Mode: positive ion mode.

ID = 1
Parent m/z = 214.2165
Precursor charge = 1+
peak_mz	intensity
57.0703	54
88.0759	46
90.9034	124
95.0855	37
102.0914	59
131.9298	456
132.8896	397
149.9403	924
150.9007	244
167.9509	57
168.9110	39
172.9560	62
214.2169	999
Tentative composition C13H28NO+. The call may need more than this one scan. Some main peaks are unassigned, so the spectrum may be mixed. tR 4.4 min.

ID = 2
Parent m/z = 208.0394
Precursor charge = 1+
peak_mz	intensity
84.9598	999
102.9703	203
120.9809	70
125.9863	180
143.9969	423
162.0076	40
Likely calcium adduct ion: CaC7H10N3O2+. Confidence 0.80. tR 4.4 min.

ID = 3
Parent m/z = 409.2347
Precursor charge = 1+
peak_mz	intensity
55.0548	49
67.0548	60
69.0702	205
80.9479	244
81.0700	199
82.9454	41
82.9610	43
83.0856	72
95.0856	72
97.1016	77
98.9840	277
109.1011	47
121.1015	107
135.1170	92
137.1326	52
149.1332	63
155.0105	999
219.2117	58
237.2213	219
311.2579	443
Tentatively the lipid LPA 16:1 (C19H37O7P, [M+H]+). Confidence 0.54. tR 4.4 min.
Peaks:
55.0548: C4H7+
67.0548: C5H7+
69.0702: C5H9+
81.0700: C6H9+
83.0856: C6H11+
95.0856: C7H11+
97.1016: C7H13+
98.9840: H4O4P+
109.1011: C8H13+
121.1015: C9H13+
135.1170: C10H15+
137.1326: C10H17+
149.1332: C11H17+
155.0105: C3H8O5P+
219.2117: C16H27+
237.2213: C16H29O+
311.2579: C19H35O3+ (loss of H3PO4)

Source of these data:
Species: Leptospira
MS platform: Q Exactive
Preparation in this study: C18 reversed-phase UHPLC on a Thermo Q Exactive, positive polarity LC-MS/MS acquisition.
Sample metadata: medium: EMJH medium; method: C18 RP-UHPLC Q Exactive positive mode
